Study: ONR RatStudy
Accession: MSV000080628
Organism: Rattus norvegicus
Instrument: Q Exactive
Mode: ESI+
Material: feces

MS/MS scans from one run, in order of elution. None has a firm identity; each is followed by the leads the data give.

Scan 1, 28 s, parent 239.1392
Very strong [>50%]: 239.1383 [C12H19N2O3+ (precursor)]
Strong [15-50%]: 123.0918 [C7H11N2+],179.1544
Medium [4-15%]: 70.0656 [C4H8N+],72.0811 [C4H10N+],84.0810 [C5H10N+],101.0599 [C5H9O2+],110.0715,135.0918 [C8H11N2+],136.0758 [C8H10NO+],139.0865 [C7H11N2O+],165.0550 [C9H9O3+ loss of C3H10N2],166.0726 [C8H10N2O2+•],182.0813 [C9H12NO3+ loss of C3H7N],193.0972 [C10H13N2O2+ loss of C2H6O],194.0665,194.0817 [C10H12NO3+ loss of C2H7N],224.0907
Weak [<4%]: 55.0548 [C4H7+],59.0497 [C3H7O+],124.0955,163.0862 [C9H11N2O+ loss of C3H8O2],174.9923,179.0570,180.0659 [C9H10NO3+ loss of C3H9N],193.1333 [C11H17N2O+ loss of CH2O2],220.0961,221.1763
-> Ion C12H19N2O3+, likely [M+H]+ of C12H18N2O3; structure open. Confidence 0.81.
Chance of each structure for C12H18N2O3 [M+H]+: NCCCNC(Cc1ccc(O)cc1)C(=O)O: 0.37 | other: 0.63

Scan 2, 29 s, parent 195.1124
Very strong [>50%]: 151.1232 [C9H15N2+ loss of CO2],166.0726 [C8H10N2O2+•],195.1128 [C10H15N2O2+ (precursor)]
Strong [15-50%]: 96.0445 [C5H6NO+ loss of C5H9NO],167.0566
Medium [4-15%]: 84.0810 [C5H10N+],86.0966 [C5H12N+],89.0598,101.0599 [C5H9O2+ loss of C5H6N2],123.0918 [C7H11N2+ loss of C3H4O2],129.1021 [C6H13N2O+ loss of C4H2O],135.0916 [C8H11N2+ loss of C2H4O2],136.0999,137.1076 [C8H13N2+ loss of C2H2O2],152.1268,165.0648 [C8H9N2O2+ loss of C2H6],167.0750,181.0594
Weak [<4%]: 55.0548,56.0500,70.0654,72.0809,110.0602,135.0445,149.0460,152.0714,172.9779,178.0854
-> Ion C10H15N2O2+, likely [M+H]+ of C10H14N2O2; structure open. This scan alone may not settle the call. Confidence 0.78.

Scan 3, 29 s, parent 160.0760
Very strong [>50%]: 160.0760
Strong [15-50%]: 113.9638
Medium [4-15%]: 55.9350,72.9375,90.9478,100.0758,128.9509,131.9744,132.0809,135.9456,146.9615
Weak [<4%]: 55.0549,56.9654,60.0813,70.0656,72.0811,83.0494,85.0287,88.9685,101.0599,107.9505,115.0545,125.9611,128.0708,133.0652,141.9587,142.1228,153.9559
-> Best ion formula, uncertain: C10H10NO+.

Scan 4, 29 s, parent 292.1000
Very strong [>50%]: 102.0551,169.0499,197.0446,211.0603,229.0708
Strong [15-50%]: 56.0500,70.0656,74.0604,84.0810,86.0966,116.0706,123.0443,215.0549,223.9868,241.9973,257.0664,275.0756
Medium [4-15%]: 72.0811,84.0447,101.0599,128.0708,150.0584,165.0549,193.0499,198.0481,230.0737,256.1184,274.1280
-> Fragments with one fitting formula: 116.0706 C5H10NO2+, 102.0551 C4H8NO2+, 86.0966 C5H12N+, 84.0810 C5H10N+, 84.0447 C4H6NO+, 74.0604 C3H8NO+, 72.0811 C4H10N+, 70.0656 C4H8N+, 56.0500 C3H6N+. Often a marker: 86.0966 (leucine or isoleucine immonium), 84.0810 (lysine or pipecolate immonium), 70.0656 (proline immonium); isomers are possible.

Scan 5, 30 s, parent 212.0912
Very strong [>50%]: 112.0395 [C5H6NO2+],212.0917 [C10H14NO4+ (precursor)]
Strong [15-50%]: 55.0548 [C4H7+],101.0599 [C5H9O2+],152.0709 [C8H10NO2+ loss of C2H4O2],189.0073
Medium [4-15%]: 56.9653,70.0655 [C4H8N+],72.0811 [C4H10N+],83.0494 [C5H7O+],84.0810 [C5H10N+],86.0966,95.0493 [C6H7O+],105.0336 [C7H5O+],113.0426,121.0651 [C8H9O+ loss of C2H5NO3],136.0757 [C8H10NO+ loss of C2H4O3],139.0393 [C7H7O3+ loss of C3H7NO],149.0598 [C9H9O2+ loss of CH5NO2],153.0760,167.0700 [C9H11O3+ loss of CH3NO],167.1183,170.9964,185.1291,195.1133,207.0180
Weak [<4%]: 134.0601 [C8H8NO+ loss of C2H6O3],195.0622
-> Best ion formula, uncertain: C10H14NO4+. Confidence 0.78.

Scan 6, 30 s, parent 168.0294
Very strong [>50%]: 140.0343 [C6H6NO3+ loss of CO],168.0293 [C7H6NO4+ (precursor)]
Strong [15-50%]: 84.9599,121.0843
Medium [4-15%]: 112.0394 [C5H6NO2+ loss of C2O2],120.0809,141.0379
Weak [<4%]: 94.0288 [C5H4NO+ loss of C2H2O3],102.9704,122.0237,122.0876
-> [M+H]+ of C7H5NO4, probably 2,6-Pyridinedicarboxylic acid, O=C(O)c1cccc(C(=O)O)n1. Class: Pyridines and derivatives. Confidence 0.72.
Chance of each structure for C7H5NO4 [M+H]+: 2,6-Pyridinedicarboxylic acid, O=C(O)c1cccc(C(=O)O)n1: 0.72 | other: 0.28

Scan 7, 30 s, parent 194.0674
Very strong [>50%]: 166.0726 [C6H8N5O+ loss of CO],194.0675 [C7H8N5O2+ (precursor)]
Strong [15-50%]: 151.1232,167.0566 [C6H7N4O2+ loss of HCN]
Medium [4-15%]: 167.0754
Weak [<4%]: 135.0916,149.0459
-> Ion C7H8N5O2+, likely [M+H]+ of C7H7N5O2; structure open. Class: Imidazopyrimidines. Confidence 0.88.
Chance of each structure for C7H7N5O2 [M+H]+: Cn1c(NC=O)nc2nc[nH]c2c1=O (in silico): 0.11 | N-(9-methyl-6-oxo-1H-purin-2-yl)formamide, Cn1cnc2c(=O)[nH]c(NC=O)nc21: 0.06 | CN(C=O)c1nc2nc[nH]c2c(=O)[nH]1 (in silico): 0.05 | other: 0.78

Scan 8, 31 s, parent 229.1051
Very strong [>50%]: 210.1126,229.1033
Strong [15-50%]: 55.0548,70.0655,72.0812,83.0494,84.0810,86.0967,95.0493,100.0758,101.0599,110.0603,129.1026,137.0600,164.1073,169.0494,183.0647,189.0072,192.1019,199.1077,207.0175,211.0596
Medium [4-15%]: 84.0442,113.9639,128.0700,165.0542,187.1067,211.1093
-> Fragments with one fitting formula: 86.0967 C5H12N+, 84.0810 C5H10N+, 84.0442 C4H6NO+, 72.0812 C4H10N+, 70.0655 C4H8N+, 55.0548 C4H7+. Often a marker: 86.0967 (leucine or isoleucine immonium), 84.0810 (lysine or pipecolate immonium), 84.0442 (glutamate or glutamine fragment); isomers are possible.

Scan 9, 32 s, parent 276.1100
Very strong [>50%]: 138.0551 [C7H8NO2+]
Strong [15-50%]: 70.0656 [C4H8N+],84.0810 [C5H10N+],86.0968 [C5H12N+],112.0758 [C6H10NO+],126.0551 [C6H8NO2+],126.0915 [C7H12NO+],144.0656 [C6H10NO3+],168.0654 [C8H10NO3+],173.1286
Medium [4-15%]: 72.0812 [C4H10N+],84.0447 [C4H6NO+],88.1123 [C5H14N+],96.0445 [C5H6NO+],98.0603 [C5H8NO+],100.0758 [C5H10NO+],101.0600 [C5H9O2+],102.0374,123.0440 [C7H7O2+],130.0865 [C6H12NO2+],139.0590,140.0704 [C7H10NO2+],144.1021 [C7H14NO2+],169.0488 [C8H9O4+],186.0761 [C8H12NO4+ loss of C3H6O3],197.0450 [C9H9O5+ loss of C2H9NO2],231.1337,235.1695
-> Best ion formula, uncertain: C11H18NO7+. This scan alone may not settle the call. Confidence 0.59.
Chance of each structure: N-Acetylmuramic Acid, CC(=O)NC1C(O)OC(CO)C(O)C1OC(C)C(=O)O as [M+H-H2O]+: 0.15 | CC(O)=NC1C2OCC(O2)C(O)C1OC(C)C(=O)O as [M+H]+: 0.14 | C=CC(=O)N(C(C)=O)C1C(O)OC(CO)C(O)C1O as [M+H]+: 0.12 | other: 0.59

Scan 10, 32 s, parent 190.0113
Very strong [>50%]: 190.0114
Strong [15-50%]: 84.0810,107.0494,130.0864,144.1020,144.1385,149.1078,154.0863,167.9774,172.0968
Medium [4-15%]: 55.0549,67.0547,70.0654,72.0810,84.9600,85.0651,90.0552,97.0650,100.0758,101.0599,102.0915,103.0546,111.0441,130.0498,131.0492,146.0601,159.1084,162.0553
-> The ion is C7H5NNaO4+. Another ion of the same compound would help confirm this. Much of the strong signal is not assigned to this ion.

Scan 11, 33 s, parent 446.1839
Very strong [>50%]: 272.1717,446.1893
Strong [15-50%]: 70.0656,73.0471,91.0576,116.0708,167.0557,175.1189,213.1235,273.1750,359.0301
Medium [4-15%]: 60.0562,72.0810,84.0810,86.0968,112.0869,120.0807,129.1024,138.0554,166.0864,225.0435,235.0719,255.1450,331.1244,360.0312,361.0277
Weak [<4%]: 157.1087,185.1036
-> Fragments with one fitting formula: 120.0807 C8H10N+, 116.0708 C5H10NO2+, 84.0810 C5H10N+, 72.0810 C4H10N+, 70.0656 C4H8N+. Often a marker: 70.0656 (proline immonium); isomers are possible.

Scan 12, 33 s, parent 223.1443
Very strong [>50%]: 101.0599 [C5H9O2+],123.0918 [C7H11N2+],223.1445 [C12H19N2O2+ (precursor)]
Strong [15-50%]: 55.0548 [C4H7+],83.0494 [C5H7O+],165.1024 [C9H13N2O+ loss of C3H6O]
Medium [4-15%]: 56.9653,59.0497 [C3H7O+],102.0631,124.0953,163.0617,204.0771
Weak [<4%]: 162.0550,198.0074
-> Best ion formula, uncertain: C12H19N2O2+. Confidence 0.84.

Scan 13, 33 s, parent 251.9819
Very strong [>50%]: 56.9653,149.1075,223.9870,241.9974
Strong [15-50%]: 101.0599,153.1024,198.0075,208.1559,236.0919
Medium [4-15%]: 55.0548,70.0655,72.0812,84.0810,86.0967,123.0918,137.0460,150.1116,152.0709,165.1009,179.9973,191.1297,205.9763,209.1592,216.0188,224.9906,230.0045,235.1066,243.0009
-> Mass differences fit CO to 223.9870.

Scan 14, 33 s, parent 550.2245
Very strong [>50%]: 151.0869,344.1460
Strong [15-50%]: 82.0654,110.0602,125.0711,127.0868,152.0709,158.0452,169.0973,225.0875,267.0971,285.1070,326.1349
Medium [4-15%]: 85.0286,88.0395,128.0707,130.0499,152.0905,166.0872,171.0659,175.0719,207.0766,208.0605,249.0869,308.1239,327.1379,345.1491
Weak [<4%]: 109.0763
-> Fragments with one fitting formula: 130.0499 C5H8NO3+, 88.0395 C3H6NO2+, 85.0286 C4H5O2+, 82.0654 C5H8N+. Candidate ion formulas, none certain: C22H36N3O13+, score 0.25.

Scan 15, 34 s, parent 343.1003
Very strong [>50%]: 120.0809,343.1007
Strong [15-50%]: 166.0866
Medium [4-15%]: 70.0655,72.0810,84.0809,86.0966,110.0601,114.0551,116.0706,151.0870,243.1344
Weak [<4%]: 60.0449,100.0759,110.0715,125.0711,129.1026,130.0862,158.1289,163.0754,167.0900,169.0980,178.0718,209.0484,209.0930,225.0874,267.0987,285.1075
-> Fragments with one fitting formula: 120.0809 C8H10N+, 116.0706 C5H10NO2+, 114.0551 C5H8NO2+, 86.0966 C5H12N+, 84.0809 C5H10N+, 72.0810 C4H10N+, 70.0655 C4H8N+. Often a marker: 120.0809 (phenylalanine immonium), 84.0809 (lysine or pipecolate immonium), 70.0655 (proline immonium); isomers are possible.

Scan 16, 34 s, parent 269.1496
Very strong [>50%]: 269.1496 [C13H21N2O4+ (precursor)]
Strong [15-50%]: 69.0451 [C3H5N2+],169.0974 [C8H13N2O2+]
Medium [4-15%]: 55.0548 [C4H7+],101.0599 [C5H9O2+],152.0708 [C8H10NO2+],168.0656 [C8H10NO3+],223.9870,241.9975
Weak [<4%]: 56.9653,70.0656 [C4H8N+],72.0811 [C4H10N+],83.0494 [C5H7O+],84.0809 [C5H10N+],86.0967 [C5H12N+],110.0714,120.0444 [C7H6NO+],121.0478,123.0916 [C7H11N2+],129.1023 [C6H13N2O+],165.1022 [C9H13N2O+],170.1011,205.9767,209.0946,224.1496,236.0922,251.9819,253.1663
-> Best ion formula, uncertain: C13H21N2O4+. Confidence 0.54.

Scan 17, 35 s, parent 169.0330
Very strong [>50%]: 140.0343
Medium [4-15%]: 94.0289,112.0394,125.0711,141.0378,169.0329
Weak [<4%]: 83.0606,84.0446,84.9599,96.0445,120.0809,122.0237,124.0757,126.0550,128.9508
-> Best ion formula, uncertain: C7H6NO4+. The selected precursor is its M+1 isotope peak. Confidence 0.81.

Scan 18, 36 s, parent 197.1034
Very strong [>50%]: 136.0760,197.1036 [C8H13N4O2+ (precursor)]
Strong [15-50%]: 60.0562,94.0653 [C6H8N+],137.0599,137.0710 [C7H9N2O+ loss of CH4N2O],138.0549 [C7H8NO2+ loss of CH5N3],179.0702 [C8H9N3O2+•]
Medium [4-15%]: 84.0810 [C5H10N+],89.0596,90.0632,91.0543,96.0445 [C5H6NO+],111.0918 [C6H11N2+ loss of C2H2N2O2],119.0493,120.0445 [C7H6NO+ loss of CH7N3O],136.0868 [C7H10N3+ loss of CH3NO2],137.0797,137.1070,147.0443,149.9619,153.1136 [C7H13N4+ loss of CO2],155.0814 [C7H11N2O2+ loss of CH2N2],174.9850
Weak [<4%]: 123.0442,151.0755,152.0708,162.0663 [C8H8N3O+ loss of H2O + NH3]
-> Ion C8H13N4O2+, likely [M+H]+ of C8H12N4O2; structure open. Confidence 0.88.

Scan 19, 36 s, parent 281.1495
Very strong [>50%]: 281.1496 [C14H21N2O4+ (precursor)]
Strong [15-50%]: 55.0548 [C4H7+],72.0812 [C4H10N+],101.0599 [C5H9O2+],135.0918 [C8H11N2+],163.0869 [C9H11N2O+],181.0976 [C9H13N2O2+]
Medium [4-15%]: 59.0497 [C3H7O+],70.0656 [C4H8N+],83.0494 [C5H7O+],123.0795 [C8H11O+],136.0759 [C8H10NO+],165.0909,182.0812 [C9H12NO3+ loss of C5H9NO],205.9778
Weak [<4%]: 60.0449 [C2H6NO+],84.0810 [C5H10N+],86.0967 [C5H12N+],119.0858 [C9H11+],147.0804 [C10H11O+],158.0817 [C7H12NO3+],164.0897,179.1177 [C10H15N2O+],182.1005,235.9874,237.1593 [C13H21N2O2+ loss of CO2],238.1662,247.0635
-> Ion C14H21N2O4+, likely [M+H]+ of C14H20N2O4; structure open. This scan alone may not settle the call. Confidence 0.70.
Chance of each structure for C14H20N2O4 [M+H]+: Val-Tyr, CC(C)C(N)C(=O)NC(Cc1ccc(O)cc1)C(=O)O: 0.09 | CCCC(N)C(=O)NC(Cc1ccc(O)cc1)C(=O)O: 0.04 | other: 0.87
